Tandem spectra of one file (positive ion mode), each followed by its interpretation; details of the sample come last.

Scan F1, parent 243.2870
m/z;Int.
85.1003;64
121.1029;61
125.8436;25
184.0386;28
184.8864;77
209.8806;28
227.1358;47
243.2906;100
Tentative composition C16H36N+. The selected precursor is its M+1 isotope peak. Elutes at 473 s.

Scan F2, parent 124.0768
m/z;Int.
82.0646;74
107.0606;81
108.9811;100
Tentative composition C7H10NO+. This scan alone may not settle the call. Elutes at 631 s.

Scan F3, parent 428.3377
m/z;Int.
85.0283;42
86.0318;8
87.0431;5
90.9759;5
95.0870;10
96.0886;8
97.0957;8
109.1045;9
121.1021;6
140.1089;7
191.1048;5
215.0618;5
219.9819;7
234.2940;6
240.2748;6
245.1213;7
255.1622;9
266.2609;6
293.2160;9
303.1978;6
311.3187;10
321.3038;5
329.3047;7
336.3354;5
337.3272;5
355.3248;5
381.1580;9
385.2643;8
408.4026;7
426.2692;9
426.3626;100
Tentative composition C24H46NO5+. Elutes at 409 s.

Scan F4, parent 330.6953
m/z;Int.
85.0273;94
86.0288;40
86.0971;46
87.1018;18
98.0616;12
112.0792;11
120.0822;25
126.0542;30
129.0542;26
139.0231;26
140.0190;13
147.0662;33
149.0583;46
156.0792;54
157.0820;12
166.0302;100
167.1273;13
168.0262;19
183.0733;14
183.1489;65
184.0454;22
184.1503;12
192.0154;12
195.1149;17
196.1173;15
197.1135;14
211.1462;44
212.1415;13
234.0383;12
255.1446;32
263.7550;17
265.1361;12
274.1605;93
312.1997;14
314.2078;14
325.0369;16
By mass alone: 120.0822 C8H10N+, 86.0971 C5H12N+. Elutes at 123 s.

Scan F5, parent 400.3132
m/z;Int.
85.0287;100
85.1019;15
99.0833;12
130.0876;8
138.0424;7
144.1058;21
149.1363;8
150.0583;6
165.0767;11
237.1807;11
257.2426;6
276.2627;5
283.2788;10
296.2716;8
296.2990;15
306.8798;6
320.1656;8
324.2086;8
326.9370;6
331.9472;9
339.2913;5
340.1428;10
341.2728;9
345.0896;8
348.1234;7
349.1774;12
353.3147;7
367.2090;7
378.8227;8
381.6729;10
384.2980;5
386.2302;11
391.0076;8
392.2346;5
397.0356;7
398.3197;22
By mass alone: 130.0876 C6H12NO2+, 85.1019 C6H13+, 85.0287 C4H5O2+. Elutes at 374 s.

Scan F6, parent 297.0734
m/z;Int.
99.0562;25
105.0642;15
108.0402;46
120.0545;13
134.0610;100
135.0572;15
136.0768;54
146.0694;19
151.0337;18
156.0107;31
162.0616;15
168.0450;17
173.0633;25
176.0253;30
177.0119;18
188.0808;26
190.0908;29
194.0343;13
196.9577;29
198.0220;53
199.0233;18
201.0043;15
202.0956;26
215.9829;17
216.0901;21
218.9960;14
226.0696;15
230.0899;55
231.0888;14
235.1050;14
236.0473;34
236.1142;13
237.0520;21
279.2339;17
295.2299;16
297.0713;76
[M+H]+ of C12H13N3O4S; a weak lead is Acetyl-sulfamethoxazole, CC(=O)Nc1ccc(S(=O)(=O)Nc2cc(C)on2)cc1 or something close to it. The selected precursor is its M+1 isotope peak. Estimated probability 0.56. Elutes at 184 s.

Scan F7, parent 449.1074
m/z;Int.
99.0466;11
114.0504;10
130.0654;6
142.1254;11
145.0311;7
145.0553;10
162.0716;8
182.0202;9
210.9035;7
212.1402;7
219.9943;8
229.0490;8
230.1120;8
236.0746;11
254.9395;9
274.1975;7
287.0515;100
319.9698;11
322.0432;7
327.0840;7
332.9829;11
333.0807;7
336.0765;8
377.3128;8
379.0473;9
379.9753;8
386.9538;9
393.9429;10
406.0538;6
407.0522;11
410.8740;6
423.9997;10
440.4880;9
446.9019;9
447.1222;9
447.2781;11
Tentative composition C21H21O11+. This scan alone may not settle the call. Some main peaks are unassigned, so the spectrum may be mixed. Elutes at 179 s.

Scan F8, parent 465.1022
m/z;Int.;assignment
85.0278;10;C4H5O2+
109.0312;4;
303.0500;100;C15H11O7+
304.0494;12;
Ion formula C21H21O12+; adduct and structure open. This scan alone may not settle the call. Estimated probability 0.98. Elutes at 168 s.

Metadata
Source: Homo sapiens
MS platform: impact
Run details: time: day 6; clinical group: healthy; method: C18 reverse phase, ESI positive, Maxis Impact HD; material: feces; extract: ethanol-water (9:1)
Project: Malawi Legume Study
MassIVE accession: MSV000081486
